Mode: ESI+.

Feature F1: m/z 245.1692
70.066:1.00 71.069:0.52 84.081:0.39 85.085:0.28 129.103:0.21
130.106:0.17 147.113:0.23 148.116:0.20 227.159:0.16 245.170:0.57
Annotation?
Likely formula C11H21N3O3 ([M+H]+, ion C11H22N3O3+). Class: Carboxylic acids and derivatives. What was isolated is the M+1 isotope of that ion. Energy setting: 30.

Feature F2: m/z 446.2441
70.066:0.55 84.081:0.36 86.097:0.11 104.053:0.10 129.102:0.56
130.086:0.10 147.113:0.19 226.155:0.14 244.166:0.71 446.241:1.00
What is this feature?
By mass alone: 147.113 C6H15N2O2+, 130.086 C6H12NO2+, 129.102 C6H13N2O+. Energy setting: 30.

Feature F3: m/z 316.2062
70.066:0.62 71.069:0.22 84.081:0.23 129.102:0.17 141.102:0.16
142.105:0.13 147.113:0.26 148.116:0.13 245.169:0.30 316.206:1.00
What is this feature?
Likely alanylprolyllysine, CC(N)C(=O)N1CCCC1C(=O)NC(CCCCN)C(=O)O or a close isomer (C14H26N4O4, [M+H]+). Class: Polypeptides. What was isolated is the M+1 isotope of that ion. Energy setting: 30.

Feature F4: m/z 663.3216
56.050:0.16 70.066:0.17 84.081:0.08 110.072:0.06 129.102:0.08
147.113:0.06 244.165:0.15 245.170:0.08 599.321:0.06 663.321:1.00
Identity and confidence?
Likely formula C27H47N7O10S ([M+H]+, ion C27H48N7O10S+). Class: Polypeptides. What was isolated is the M+1 isotope of that ion. Energy setting: 30.

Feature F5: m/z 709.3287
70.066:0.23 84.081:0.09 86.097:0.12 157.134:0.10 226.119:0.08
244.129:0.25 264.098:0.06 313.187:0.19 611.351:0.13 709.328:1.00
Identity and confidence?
Tentative composition C27H50N8O12P+. Energy setting: 30.
Peak formulas, by exact mass: m/z 70.066 C4H8N+ | m/z 84.081 C5H10N+ | m/z 86.097 C5H12N+ | m/z 157.134 C8H17N2O+ | m/z 611.351 C27H47N8O8+ (loss of H3PO4) | m/z 709.328 C27H50N8O12P+ precursor

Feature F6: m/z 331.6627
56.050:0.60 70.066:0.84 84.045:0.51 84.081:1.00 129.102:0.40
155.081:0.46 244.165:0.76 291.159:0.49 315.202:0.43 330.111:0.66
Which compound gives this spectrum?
By mass alone: 129.102 C6H13N2O+, 84.081 C5H10N+, 84.045 C4H6NO+. Often a marker: 84.081 (lysine or pipecolate immonium), 84.045 (glutamate or glutamine fragment); isomers are possible. Energy setting: 30.

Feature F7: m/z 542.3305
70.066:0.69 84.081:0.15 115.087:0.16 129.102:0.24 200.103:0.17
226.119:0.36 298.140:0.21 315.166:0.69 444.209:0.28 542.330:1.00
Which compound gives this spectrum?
By mass alone: 129.102 C6H13N2O+, 115.087 C5H11N2O+. Energy setting: 30.

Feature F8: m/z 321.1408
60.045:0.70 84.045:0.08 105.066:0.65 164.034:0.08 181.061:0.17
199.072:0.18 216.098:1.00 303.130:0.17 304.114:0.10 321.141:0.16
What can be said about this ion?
Tentatively Ser-Gln-Ser, NC(=O)CCC(NC(=O)C(N)CO)C(=O)NC(CO)C(=O)O or a related isomer (C11H20N4O7, [M+H]+). Class: Polypeptides. Energy setting: 30.
Possible structures for C11H20N4O7 [M+H]+ (probability): Ser-Gln-Ser, NC(=O)CCC(NC(=O)C(N)CO)C(=O)NC(CO)C(=O)O (0.41) | other (0.59)
Peak formulas, by exact mass: m/z 60.045 C2H6NO+ | m/z 84.045 C4H6NO+ | m/z 105.066 C3H9N2O2+ | m/z 164.034 C8H6NO3+ | m/z 181.061 C8H9N2O3+ | m/z 199.072 C8H11N2O4+ | m/z 216.098 C8H14N3O4+ | m/z 303.130 C11H19N4O6+ (loss of H2O) | m/z 304.114 C11H18N3O7+ (loss of NH3) | m/z 321.141 C11H21N4O7+ precursor
